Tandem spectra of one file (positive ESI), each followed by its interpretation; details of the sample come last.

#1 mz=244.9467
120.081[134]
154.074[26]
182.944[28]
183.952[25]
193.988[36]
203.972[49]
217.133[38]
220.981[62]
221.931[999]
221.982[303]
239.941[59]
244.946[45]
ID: Reads as inorganic or metal-containing ion. Estimated probability 0.80. RT 41 s.

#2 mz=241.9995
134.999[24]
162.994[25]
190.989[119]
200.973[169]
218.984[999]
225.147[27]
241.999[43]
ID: Reads as inorganic or metal-containing ion. Estimated probability 0.80. RT 46 s.

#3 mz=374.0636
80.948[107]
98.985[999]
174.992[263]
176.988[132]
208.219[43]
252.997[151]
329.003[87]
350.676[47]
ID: Tentative formulas, best first: C12H18NNaO9P+ (score 0.25, explains 77%). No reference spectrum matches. RT 59 s.

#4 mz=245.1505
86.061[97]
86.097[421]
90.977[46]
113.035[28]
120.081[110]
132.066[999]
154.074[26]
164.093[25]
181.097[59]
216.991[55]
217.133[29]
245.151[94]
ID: [M+H]+ of C11H20N2O4; a weak lead is CC(C)CC(N)C(=O)N1CC(O)CC1C(=O)O or something close to it. Estimated probability 0.68. RT 61 s.
Chance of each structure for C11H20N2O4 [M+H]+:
68% CC(C)CC(N)C(=O)N1CC(O)CC1C(=O)O
13% isoleucyl-hydroxyproline, CCC(C)C(N)C(=O)N1CC(O)CC1C(=O)O
19% other
Fragment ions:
86.061 = C4H8NO+
86.097 = C5H12N+
120.081 = C8H10N+
132.066 = C5H10NO3+
181.097 = C9H13N2O2+ (C2H8O2 lost)
245.151 = precursor

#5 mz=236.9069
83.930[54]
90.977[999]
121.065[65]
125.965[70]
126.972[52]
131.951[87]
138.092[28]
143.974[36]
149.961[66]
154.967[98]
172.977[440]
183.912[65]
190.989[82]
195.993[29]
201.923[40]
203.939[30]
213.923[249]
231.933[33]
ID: Reads as inorganic or metal-containing ion. Estimated probability 0.80. RT 207 s.

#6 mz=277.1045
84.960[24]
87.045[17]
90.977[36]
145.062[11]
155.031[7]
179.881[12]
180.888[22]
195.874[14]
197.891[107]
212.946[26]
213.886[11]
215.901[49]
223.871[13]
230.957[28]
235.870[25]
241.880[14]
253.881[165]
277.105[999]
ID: Ion formula probably C13H18NaO5+. This ion alone may not settle the call. RT 221 s.

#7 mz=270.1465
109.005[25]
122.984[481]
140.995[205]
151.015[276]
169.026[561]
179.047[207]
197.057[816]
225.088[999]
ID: Ion formula probably C10H25NO5P+. Estimated probability 0.64. RT 244 s.
Chance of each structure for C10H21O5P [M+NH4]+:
7% butyl 2-diethoxyphosphorylacetate, CCCCOC(=O)CP(=O)(OCC)OCC
4% ethyl 2-[butoxy(ethoxy)phosphoryl]acetate, CCCCOP(=O)(CC(=O)OCC)OCC
4% tert-butyl 2-diethoxyphosphorylacetate, CCOP(=O)(CC(=O)OC(C)(C)C)OCC
85% other
Fragment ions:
122.984 = C2H4O4P+
140.995 = C2H6O5P+
169.026 = C4H10O5P+
197.057 = C6H14O5P+ (C4H11N lost)
225.088 = C8H18O5P+ (C2H7N lost)

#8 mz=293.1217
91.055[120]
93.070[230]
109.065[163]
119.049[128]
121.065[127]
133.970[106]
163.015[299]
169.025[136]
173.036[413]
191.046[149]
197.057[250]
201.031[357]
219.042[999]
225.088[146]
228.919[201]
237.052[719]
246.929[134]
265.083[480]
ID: Small ions: 93.070 C7H9+, 91.055 C7H7+. No confident formula. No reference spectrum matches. RT 248 s.

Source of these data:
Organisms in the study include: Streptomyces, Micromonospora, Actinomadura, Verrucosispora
Mass spectrometer: Q Exactive
Preparation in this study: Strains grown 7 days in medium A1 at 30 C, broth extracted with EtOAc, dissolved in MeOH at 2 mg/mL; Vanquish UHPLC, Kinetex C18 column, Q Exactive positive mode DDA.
Material: bacterial culture crude extract
Strain: PTE-007
Method: Q Exactive, C18, positive mode
Medium: medium A1
Time: 7 days
Extract: ethyl acetate
Project: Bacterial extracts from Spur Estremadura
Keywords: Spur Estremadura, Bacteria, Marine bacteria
